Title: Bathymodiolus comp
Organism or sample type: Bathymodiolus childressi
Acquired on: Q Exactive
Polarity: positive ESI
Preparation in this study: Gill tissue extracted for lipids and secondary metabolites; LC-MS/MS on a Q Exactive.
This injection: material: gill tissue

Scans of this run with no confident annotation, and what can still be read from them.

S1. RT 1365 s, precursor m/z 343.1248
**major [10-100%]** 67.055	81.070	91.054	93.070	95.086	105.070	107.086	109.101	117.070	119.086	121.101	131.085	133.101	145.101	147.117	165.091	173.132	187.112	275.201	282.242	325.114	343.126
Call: Losses from the precursor: H2O to 325.114. By mass alone: 145.101 C11H13+, 133.101 C10H13+, 131.085 C10H11+, 121.101 C9H13+, 119.086 C9H11+, 117.070 C9H9+, 109.101 C8H13+, 107.086 C8H11+, 105.070 C8H9+, 95.086 C7H11+, 93.070 C7H9+, 91.054 C7H7+, 81.070 C6H9+, 67.055 C5H7+. Commonly read as 91.054 (benzyl or tropylium), though other structures fit.

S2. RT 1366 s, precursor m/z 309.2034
**major [10-100%]** 59.050 [C3H7O+]	117.091 [C6H13O2+]	309.204 [C16H30NaO4+ (precursor)]
**minor [0-10%]** 57.034 [C3H5O+]	69.070	107.049 [C7H7O+]	111.042 [C4H8NaO2+]	111.117 [C8H15+]	149.060	181.085	189.006	221.151 [C12H22NaO2+ loss of C4H8O2]	291.162	294.836
Call: [M+Na]+ of C16H30O4; best candidate, uncertain: 2,2,4-Trimethyl-1,3-pentadienol diisobutyrate, CC(C)C(=O)OCC(C)(C)C(OC(=O)C(C)C)C(C)C. Estimated probability 0.52.
Possible structures for C16H30O4 [M+Na]+ (probability): 2,2,4-Trimethyl-1,3-pentadienol diisobutyrate, CC(C)C(=O)OCC(C)(C)C(OC(=O)C(C)C)C(C)C 0.52; none of these 0.48

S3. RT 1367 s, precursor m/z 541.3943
**major [10-100%]** 59.050 [C3H7O+]	89.060 [C4H9O2+]	101.060 [C5H9O2+]	104.107	117.091 [C6H13O2+]	133.086 [C6H13O3+]	483.247
**minor [0-10%]** 57.034 [C3H5O+]	57.071 [C4H9+]	71.086 [C5H11+]	85.101 [C6H13+]	86.097	99.045	115.075	146.982	250.178	272.875	274.952	315.163	359.193	497.279
Call: Likely PPG (9), CC(O)COC(C)COC(C)COC(C)COC(C)COC(C)COC(C)COC(C)COC(C)CO or a close isomer (C27H56O10, [M+H]+). Estimated probability 0.77.
Possible structures for C27H56O10 [M+H]+ (probability): PPG (9), CC(O)COC(C)COC(C)COC(C)COC(C)COC(C)COC(C)COC(C)COC(C)CO 0.37; none of these 0.63

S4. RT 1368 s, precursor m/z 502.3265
**major [10-100%]** 86.097 [C5H12N+]	104.107 [C5H14NO+]	361.274 [C23H37O3+]	443.253 [C21H41NaO6P+ loss of C3H9N]
**minor [0-10%]** 59.050 [C3H7O+]	62.061	66.941	89.060	146.982 [C2H5NaO4P+]	278.949	315.131	316.133	317.127	336.803	338.801	339.130	340.799	366.777	403.231	444.258
Call: C24H50NNaO6P+; most likely C24H50NO6P as [M+Na]+. No structure assigned. Class: Glycerophospholipids. Estimated probability 0.93.

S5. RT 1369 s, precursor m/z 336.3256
**major [10-100%]** 306.315 [C21H40N+ loss of CH2O]	318.315 [C22H40N+ loss of H2O]	336.326 [C22H42NO+ (precursor)]
**minor [0-10%]** 55.055 [C4H7+]	56.050 [C3H6N+]	57.071 [C4H9+]	58.030 [C2H4NO+]	60.045 [C2H6NO+]	67.055 [C5H7+]	69.071 [C5H9+]	79.055 [C6H7+]	81.070 [C6H9+]	82.066 [C5H8N+]	83.086 [C6H11+]	93.070 [C7H9+]	95.086 [C7H11+]	97.102 [C7H13+]	107.086 [C8H11+]	109.101 [C8H13+]	121.101 [C9H13+]	135.117 [C10H15+]	309.174
Call: A weak lead: SPB 22:2;O2, C22H43NO2, [M+H-H2O]+. Estimated probability 0.53.

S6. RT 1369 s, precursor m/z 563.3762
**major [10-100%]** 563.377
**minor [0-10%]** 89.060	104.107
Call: The ion is C27H56NaO10+. This ion alone may not settle the call.

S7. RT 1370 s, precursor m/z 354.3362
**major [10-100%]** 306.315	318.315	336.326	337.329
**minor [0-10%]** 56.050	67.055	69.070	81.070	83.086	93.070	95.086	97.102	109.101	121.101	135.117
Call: The ion is C22H44NO2+.

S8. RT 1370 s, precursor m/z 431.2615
**major [10-100%]** 98.985	431.262 [C20H40NaO8+ (precursor)]
**minor [0-10%]** 59.050 [C3H7O+]	75.000	89.060 [C4H9O2+]	90.977	91.058	104.107	133.086	208.953	210.951	230.267	311.258	354.797	361.027
Call: C20H40NaO8+; most likely C20H40O8 as [M+Na]+. No structure assigned. This ion alone may not settle the call. Estimated probability 0.75.

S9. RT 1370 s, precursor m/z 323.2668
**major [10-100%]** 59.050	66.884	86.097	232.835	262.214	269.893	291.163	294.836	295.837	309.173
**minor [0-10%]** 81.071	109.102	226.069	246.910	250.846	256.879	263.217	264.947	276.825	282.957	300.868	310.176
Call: By mass alone: 109.102 C8H13+, 86.097 C5H12N+, 81.071 C6H9+, 59.050 C3H7O+.

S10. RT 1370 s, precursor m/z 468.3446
**major [10-100%]** 89.060	101.060 [C5H9O2+]	104.107 [C5H14NO+]	184.073 [C5H15NO4P+]	315.162
**minor [0-10%]** 57.071 [C4H9+]	59.050 [C3H7O+]	71.086 [C5H11+]	85.102	86.097 [C5H12N+]	105.111	125.000	133.086	177.112	251.201	315.129	333.173	441.297	468.349 [C23H51NO6P+ (precursor)]
Call: Probably LPC O-15:0, C23H50NO6P, as [M+H]+. Estimated probability 0.84.

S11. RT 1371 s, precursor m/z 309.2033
**major [10-100%]** 59.050 [C3H7O+]	117.091 [C6H13O2+]	309.203 [C16H30NaO4+ (precursor)]
**minor [0-10%]** 57.034 [C3H5O+]	107.049 [C7H7O+]	111.042 [C4H8NaO2+]	111.117 [C8H15+]	149.060	181.086	221.152 [C12H22NaO2+ loss of C4H8O2]	291.163	294.835
Call: [M+Na]+ of C16H30O4; best candidate, uncertain: 2,2,4-Trimethyl-1,3-pentadienol diisobutyrate, CC(C)C(=O)OCC(C)(C)C(OC(=O)C(C)C)C(C)C. Estimated probability 0.52.
Possible structures for C16H30O4 [M+Na]+ (probability): 2,2,4-Trimethyl-1,3-pentadienol diisobutyrate, CC(C)C(=O)OCC(C)(C)C(OC(=O)C(C)C)C(C)C 0.52; none of these 0.48

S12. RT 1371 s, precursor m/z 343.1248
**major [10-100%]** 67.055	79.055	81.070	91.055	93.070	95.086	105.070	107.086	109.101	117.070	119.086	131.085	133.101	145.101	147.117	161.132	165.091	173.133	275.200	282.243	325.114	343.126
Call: Losses from the precursor: H2O to 325.114. By mass alone: 161.132 C12H17+, 147.117 C11H15+, 133.101 C10H13+, 131.085 C10H11+, 119.086 C9H11+, 117.070 C9H9+, 109.101 C8H13+, 107.086 C8H11+, 105.070 C8H9+, 95.086 C7H11+, 93.070 C7H9+, 91.055 C7H7+, 81.070 C6H9+, 79.055 C6H7+, 67.055 C5H7+. Commonly read as 91.055 (benzyl or tropylium), though other structures fit.

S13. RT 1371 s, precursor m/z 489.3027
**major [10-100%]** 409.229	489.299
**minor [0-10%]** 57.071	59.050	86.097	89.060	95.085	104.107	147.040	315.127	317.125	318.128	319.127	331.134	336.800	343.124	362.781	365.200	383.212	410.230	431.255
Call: By mass alone: 104.107 C5H14NO+, 95.085 C7H11+, 89.060 C4H9O2+, 86.097 C5H12N+. Commonly read as 104.107 (choline), though other structures fit.

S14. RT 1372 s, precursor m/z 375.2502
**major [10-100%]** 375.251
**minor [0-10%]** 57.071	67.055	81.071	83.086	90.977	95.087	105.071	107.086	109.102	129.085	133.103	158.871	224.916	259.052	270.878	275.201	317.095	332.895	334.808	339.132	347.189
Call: Ion formula probably C21H36NaO4+. This ion alone may not settle the call.

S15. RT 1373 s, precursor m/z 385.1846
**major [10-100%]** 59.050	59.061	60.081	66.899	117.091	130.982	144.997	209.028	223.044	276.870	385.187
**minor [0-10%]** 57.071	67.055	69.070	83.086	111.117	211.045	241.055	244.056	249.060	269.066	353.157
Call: By mass alone: 117.091 C6H13O2+, 111.117 C8H15+, 69.070 C5H9+, 67.055 C5H7+, 60.081 C3H10N+, 57.071 C4H9+.

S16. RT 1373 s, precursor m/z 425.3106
**major [10-100%]** 59.050 [C3H7O+]	101.060 [C5H9O2+]	117.091 [C6H13O2+]
**minor [0-10%]** 57.034 [C3H5O+]	57.071	69.071	71.086	85.029 [C4H5O2+]	89.060 [C4H9O2+ (*COC(C)CO)]	99.081	133.086 [C6H13O3+]	266.247	365.193
Call: Likely PPG (7), CC(O)COC(C)COC(C)COC(C)COC(C)COC(C)COC(C)CO (C21H44O8, [M+H]+). Class: Organooxygen compounds. Estimated probability 0.71.
Possible structures for C21H44O8 [M+H]+ (probability): PPG (7), CC(O)COC(C)COC(C)COC(C)COC(C)COC(C)COC(C)CO 0.71; none of these 0.29

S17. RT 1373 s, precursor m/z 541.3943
**major [10-100%]** 57.034 [C3H5O+]	59.050 [C3H7O+]	67.000	89.060 [C4H9O2+]	101.060 [C5H9O2+]	104.107	117.091 [C6H13O2+]	483.248
**minor [0-10%]** 57.071 [C4H9+]	71.086 [C5H11+]	85.101	86.097	87.045	99.081	115.075	133.086 [C6H13O3+]	315.130	315.164
Call: Likely PPG (9), CC(O)COC(C)COC(C)COC(C)COC(C)COC(C)COC(C)COC(C)COC(C)CO or a close isomer (C27H56O10, [M+H]+). Class: Organooxygen compounds. Estimated probability 0.75.
Possible structures for C27H56O10 [M+H]+ (probability): PPG (9), CC(O)COC(C)COC(C)COC(C)COC(C)COC(C)COC(C)COC(C)COC(C)CO 0.35; none of these 0.65

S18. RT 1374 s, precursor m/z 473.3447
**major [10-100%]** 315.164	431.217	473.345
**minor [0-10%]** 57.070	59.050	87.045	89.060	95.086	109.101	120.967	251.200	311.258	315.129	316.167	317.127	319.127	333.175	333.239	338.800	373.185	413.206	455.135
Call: Ion formula probably C24H50NaO7+. This ion alone may not settle the call.

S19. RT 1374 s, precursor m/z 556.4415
**major [10-100%]** 57.071 [C4H9+]	59.050 [C3H7O+]	71.086 [C5H11+]	85.102 [C6H13+]	89.060 [C4H9O2+]	101.060 [C5H9O2+]	104.107	133.086 [C6H13O3+]	184.073 [C9H12O4+•]
**minor [0-10%]** 73.066 [C4H9O+]	117.092 [C6H13O2+]	144.879	160.070	177.112 [C8H17O4+]	462.188	491.324	549.536
Call: Likely Octaethylene glycol monododecyl ether, CCCCCCCCCCCCOCCOCCOCCOCCOCCOCCOCCOCCO or a close isomer (C28H58O9, [M+NH4]+). Estimated probability 0.72.
Possible structures for C28H58O9 [M+NH4]+ (probability): Octaethylene glycol monododecyl ether, CCCCCCCCCCCCOCCOCCOCCOCCOCCOCCOCCOCCO 0.72; none of these 0.28

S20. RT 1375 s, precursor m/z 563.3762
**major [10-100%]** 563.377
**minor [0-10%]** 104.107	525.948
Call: The ion is C27H56NaO10+. This ion alone may not settle the call.

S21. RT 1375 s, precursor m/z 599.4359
**major [10-100%]** 59.050 [C3H7O+]	89.060 [C4H9O2+]	101.060 [C5H9O2+]	117.091 [C6H13O2+]
**minor [0-10%]** 50.991	57.034 [C3H5O+]	71.086 [C5H11+]	85.102	133.086 [C6H13O3+]	198.125	442.396	497.254	519.945
Call: Tentatively CC(O)COC(C)COC(C)COC(C)COC(C)COCC(C)OCC(C)OCC(C)OCC(C)OCC(C)O or a related isomer (C30H62O11, [M+H]+). Class: Organooxygen compounds. Estimated probability 0.52.
Possible structures for C30H62O11 [M+H]+ (probability): PPG (10), CC(O)COC(C)COC(C)COC(C)COC(C)COC(C)COC(C)COC(C)COC(C)COC(C)CO 0.30; CC(O)COC(C)COC(C)COC(C)COC(C)COCC(C)OCC(C)OCC(C)OCC(C)OCC(C)O 0.13; none of these 0.57

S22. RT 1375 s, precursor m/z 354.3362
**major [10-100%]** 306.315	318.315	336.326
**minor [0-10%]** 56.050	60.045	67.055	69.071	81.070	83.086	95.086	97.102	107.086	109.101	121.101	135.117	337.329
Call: C22H44NO2+; most likely C22H43NO2 as [M+H]+. No structure assigned.
